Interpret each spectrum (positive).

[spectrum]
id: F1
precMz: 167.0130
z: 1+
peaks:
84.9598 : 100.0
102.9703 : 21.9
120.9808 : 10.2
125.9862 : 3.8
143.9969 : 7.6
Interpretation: Reads as inorganic or metal-containing ion. Estimated probability 0.80. RT 673 s.

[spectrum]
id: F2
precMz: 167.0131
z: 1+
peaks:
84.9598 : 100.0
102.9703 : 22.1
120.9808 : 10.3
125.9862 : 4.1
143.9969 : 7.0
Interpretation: Reads as inorganic or metal-containing ion. Estimated probability 0.80. RT 822 s.

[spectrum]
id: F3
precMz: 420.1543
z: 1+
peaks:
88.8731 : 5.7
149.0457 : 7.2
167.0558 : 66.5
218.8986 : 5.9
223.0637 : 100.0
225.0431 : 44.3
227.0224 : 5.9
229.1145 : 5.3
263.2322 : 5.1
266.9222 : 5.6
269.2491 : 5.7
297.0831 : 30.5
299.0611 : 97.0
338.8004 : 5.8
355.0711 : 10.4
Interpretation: Reads as siloxane background ion. Estimated probability 0.95. RT 1036 s.

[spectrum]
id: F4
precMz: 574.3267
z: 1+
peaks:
81.0701 : 8.9 = C6H9+
83.0857 : 7.9 = C6H11+
85.1014 : 8.0 = C6H13+
95.0856 : 15.2 = C7H11+
97.1011 : 5.0 = C7H13+
109.1013 : 10.1 = C8H13+
123.1168 : 4.6 = C9H15+
137.1329 : 3.2
221.2267 : 2.2
239.2371 : 21.8 = C16H31O+
257.2480 : 5.4 = C16H33O2+
313.2736 : 100.0 = C19H37O3+
331.2845 : 11.8 = C19H39O4+
Interpretation: A weak lead: SQMG 16:0, C25H48O11S, [M+NH4]+. Estimated probability 0.59. RT 991 s.

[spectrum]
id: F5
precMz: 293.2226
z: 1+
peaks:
97.0397 : 37.7 = C4H5N2O+
179.1179 : 67.2 = C10H15N2O+
211.1444 : 3.1 = C11H19N2O2+ loss of C6H10
293.2221 : 100.0 = precursor
Interpretation: Ion formula probably C17H29N2O2+. Estimated probability 0.68. RT 832 s.

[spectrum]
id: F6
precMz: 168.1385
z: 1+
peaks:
83.0857 : 15.2 = C6H11+ loss of C4H7NO
84.9599 : 10.6
85.9633 : 2.3
86.0602 : 100.0 = C4H8NO+ loss of C6H10
102.9704 : 2.3
168.1385 : 81.8 = precursor
Interpretation: Ion C10H18NO+, likely [M+H]+ of C10H17NO; structure open. Estimated probability 0.73. RT 865 s.
Possible structures for C10H17NO [M+H]+ (probability): 1-Cyclohexylpyrrolidin-2-one, O=C1CCCN1C1CCCCC1, p=11%; other, p=89%

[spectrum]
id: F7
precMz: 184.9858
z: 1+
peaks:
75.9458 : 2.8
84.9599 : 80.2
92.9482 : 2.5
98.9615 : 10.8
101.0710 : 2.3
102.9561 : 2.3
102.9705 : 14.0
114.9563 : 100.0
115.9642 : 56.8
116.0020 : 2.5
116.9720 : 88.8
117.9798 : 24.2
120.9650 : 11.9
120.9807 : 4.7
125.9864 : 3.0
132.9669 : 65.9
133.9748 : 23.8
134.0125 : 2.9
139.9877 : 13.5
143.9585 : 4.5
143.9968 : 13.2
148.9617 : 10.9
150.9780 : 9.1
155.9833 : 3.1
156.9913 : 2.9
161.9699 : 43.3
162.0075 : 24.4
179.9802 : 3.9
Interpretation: Reads as inorganic or metal-containing ion. Estimated probability 0.80. RT 1029 s.

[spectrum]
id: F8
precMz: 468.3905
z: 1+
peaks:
85.1013 : 12.4 = C6H13+
87.0440 : 2.4
89.0598 : 100.0
108.1462 : 2.5
133.0860 : 58.6
177.1123 : 15.5
205.7937 : 2.7
218.0379 : 3.0
232.7621 : 2.7
243.1536 : 3.2
262.0945 : 2.5
283.1742 : 28.9 = C12H27O7+
451.3669 : 19.3
Interpretation: Ion C24H54NO7+, likely [M+NH4]+ of C24H50O7; structure open. Class: Organooxygen compounds. Estimated probability 0.83. RT 1025 s.
Possible structures for C24H50O7 [M+NH4]+ (probability): Hexaethylene glycol monododecyl ether, CCCCCCCCCCCCOCCOCCOCCOCCOCCOCCO, p=21%; CCCCCCCCCCC(C)OCCOCCOCCOCCOCCOCCO (in silico), p=5%; other, p=74%

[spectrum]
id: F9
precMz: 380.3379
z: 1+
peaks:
85.1013 : 14.8 = C6H13+
89.0598 : 100.0
107.0703 : 2.3
133.0861 : 36.8
151.0968 : 3.3
177.1122 : 8.9
195.1226 : 31.5 = C8H19O5+
257.2471 : 3.2
286.0589 : 2.4
363.3102 : 40.1 = C20H43O5+ loss of NH3
Interpretation: Likely 3,6,9,12-Tetraoxatetracosan-1-ol, CCCCCCCCCCCCOCCOCCOCCOCCO or a close isomer (C20H42O5, [M+NH4]+). Estimated probability 0.83. RT 1061 s.
Possible structures for C20H42O5 [M+NH4]+ (probability): 3,6,9,12-Tetraoxatetracosan-1-ol, CCCCCCCCCCCCOCCOCCOCCOCCO, p=83%; 2-[2-[2-[2-(3-methylundecoxy)ethoxy]ethoxy]ethoxy]ethanol, CCCCCCCCC(C)CCOCCOCCOCCOCCO, p=6%; other, p=11%

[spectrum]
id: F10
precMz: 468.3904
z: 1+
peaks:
85.1013 : 15.8 = C6H13+
87.0671 : 2.1
89.0598 : 100.0
99.1168 : 2.5
101.9522 : 2.1
126.8588 : 2.6
133.0859 : 49.8
177.1120 : 14.9
257.2484 : 7.4 = C16H33O2+
283.1738 : 14.9
451.3643 : 23.8 = C24H51O7+ loss of NH3
Interpretation: Ion C24H54NO7+, likely [M+NH4]+ of C24H50O7; structure open. Class: Organooxygen compounds. Estimated probability 0.82. RT 1058 s.
Possible structures for C24H50O7 [M+NH4]+ (probability): Hexaethylene glycol monododecyl ether, CCCCCCCCCCCCOCCOCCOCCOCCOCCOCCO, p=29%; CCCCCCCCCCC(C)OCCOCCOCCOCCOCCOCCO (in silico), p=5%; other, p=66%

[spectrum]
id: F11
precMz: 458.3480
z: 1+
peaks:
85.1013 : 28.3 = C6H13+
87.0867 : 3.9
89.0598 : 77.6
93.0698 : 4.4 = C7H9+
121.0649 : 72.4 = C8H9O+
133.0859 : 57.7
147.0802 : 4.6 = C10H11O+
165.0909 : 43.2 = C10H13O2+
177.1123 : 4.5
177.1283 : 4.3 = C12H17O+
206.9514 : 4.4
209.1172 : 17.4 = C12H17O3+
247.2061 : 16.4 = C17H27O+
257.8715 : 3.5
291.2303 : 27.5
315.1804 : 100.0 = C16H27O6+
318.9348 : 3.3
441.3222 : 21.2 = C25H45O6+ loss of NH3
Interpretation: Tentatively CCCCCCCCCc1ccc(OCCOCCOCCOCCOCCO)cc1 or a related isomer (C25H44O6, [M+NH4]+). Estimated probability 0.51. RT 1050 s.
Possible structures for C25H44O6 [M+NH4]+ (probability): CCCCCCC(C)(C)c1ccc(OCCOCCOCCOCCOCCO)cc1, p=28%; CCCCCCCCCc1ccc(OCCOCCOCCOCCOCCO)cc1, p=14%; other, p=58%

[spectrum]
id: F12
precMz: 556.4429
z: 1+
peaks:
85.1012 : 16.8 = C6H13+
87.0449 : 3.0
89.0598 : 100.0 = C4H9O2+
99.1169 : 3.5
111.0856 : 2.2
117.0908 : 3.1
133.0859 : 57.6 = C6H13O3+
177.1124 : 16.7 = C8H17O4+
301.2736 : 3.8
371.2287 : 4.4 = C16H35O9+
539.4190 : 10.5
Interpretation: Tentatively Octaethylene glycol monododecyl ether, CCCCCCCCCCCCOCCOCCOCCOCCOCCOCCOCCOCCO or a related isomer (C28H58O9, [M+NH4]+). Estimated probability 0.58. RT 1056 s.
Possible structures for C28H58O9 [M+NH4]+ (probability): Octaethylene glycol monododecyl ether, CCCCCCCCCCCCOCCOCCOCCOCCOCCOCCOCCOCCO, p=58%; other, p=42%

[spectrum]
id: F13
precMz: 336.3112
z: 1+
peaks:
85.1014 : 16.8 = C6H13+
89.0598 : 100.0
107.0704 : 4.7 = C4H11O3+
133.0859 : 27.7
151.0966 : 71.9 = C6H15O4+
319.2836 : 23.8 = C18H39O4+ loss of NH3
Interpretation: Likely Triethylene Glycol Monododecyl Ether, CCCCCCCCCCCCOCCOCCOCCO or a close isomer (C18H38O4, [M+NH4]+). Estimated probability 0.72. RT 1061 s.
Possible structures for C18H38O4 [M+NH4]+ (probability): Triethylene Glycol Monododecyl Ether, CCCCCCCCCCCCOCCOCCOCCO, p=72%; 2-[2-[2-(10-methylundecoxy)ethoxy]ethoxy]ethanol, CC(C)CCCCCCCCCOCCOCCOCCO, p=6%; 2-[2-[2-(3-methylundecoxy)ethoxy]ethoxy]ethanol, CCCCCCCCC(C)CCOCCOCCOCCO, p=5%; 2-[2-[2-(9-methylundecoxy)ethoxy]ethoxy]ethanol, CCC(C)CCCCCCCCOCCOCCOCCO, p=4%; 2-[2-[2-(5-methylundecoxy)ethoxy]ethoxy]ethanol, CCCCCCC(C)CCCCOCCOCCOCCO, p=3%; other, p=10%

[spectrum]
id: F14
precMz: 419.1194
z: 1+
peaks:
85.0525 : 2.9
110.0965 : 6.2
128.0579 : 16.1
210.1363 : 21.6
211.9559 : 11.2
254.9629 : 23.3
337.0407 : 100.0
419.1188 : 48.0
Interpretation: Small ions: 110.0965 C7H12N+. Formula candidates: C21H24ClN2O3S+ (score 0.39, explains 93%). RT 1045 s.

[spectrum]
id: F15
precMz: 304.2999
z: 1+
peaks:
91.0543 : 40.8 = C7H7+
212.2374 : 26.2 = C14H30N+ loss of C7H8
304.2997 : 100.0 = precursor
Interpretation: [M]+ of C21H38N: Benzododecinium, CCCCCCCCCCCC[N+](C)(C)Cc1ccccc1, or an isomer much like it. Estimated probability 0.97. RT 965 s.
Possible structures for C21H38N [M]+ (probability): Benzododecinium, CCCCCCCCCCCC[N+](C)(C)Cc1ccccc1, p=97%; other, p=3%

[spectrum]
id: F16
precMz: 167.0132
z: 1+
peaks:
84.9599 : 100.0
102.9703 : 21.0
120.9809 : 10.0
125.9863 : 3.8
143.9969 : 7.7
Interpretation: Reads as inorganic or metal-containing ion. Estimated probability 0.80. RT 724 s.

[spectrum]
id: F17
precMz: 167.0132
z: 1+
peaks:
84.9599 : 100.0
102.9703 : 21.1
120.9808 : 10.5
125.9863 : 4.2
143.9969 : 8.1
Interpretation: Reads as inorganic or metal-containing ion. Estimated probability 0.80. RT 1007 s.

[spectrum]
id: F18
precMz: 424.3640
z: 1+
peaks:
85.1014 : 17.7 = C6H13+
89.0598 : 100.0
90.9766 : 2.4
111.1168 : 2.1
133.0860 : 46.6
151.0966 : 3.3
177.1122 : 11.8
184.8875 : 2.1
220.9344 : 2.2
239.1488 : 20.3 = C10H23O6+
257.2477 : 2.5
363.3138 : 2.4
383.1838 : 3.6
407.3369 : 26.7 = C22H47O6+ loss of NH3
Interpretation: Likely Laureth-5, CCCCCCCCCCCCOCCOCCOCCOCCOCCO or a close isomer (C22H46O6, [M+NH4]+). Estimated probability 0.81. RT 1059 s.
Possible structures for C22H46O6 [M+NH4]+ (probability): Laureth-5, CCCCCCCCCCCCOCCOCCOCCOCCOCCO, p=81%; other, p=19%

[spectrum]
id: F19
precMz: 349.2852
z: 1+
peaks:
97.0397 : 13.8 = C4H5N2O+
153.1022 : 14.3 = C8H13N2O+
179.1180 : 32.9 = C10H15N2O+
235.1806 : 54.7 = C14H23N2O+
327.8705 : 1.3
349.2851 : 100.0 = precursor
Interpretation: Ion formula probably C21H37N2O2+. Estimated probability 0.87. RT 1050 s.

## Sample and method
Mass spectrometer: Q-Exactive
Preparation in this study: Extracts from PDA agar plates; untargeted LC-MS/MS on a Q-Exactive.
Run type: medium control
Medium: PDA agar
Title: Fusarium - Serratia Interaction
Repository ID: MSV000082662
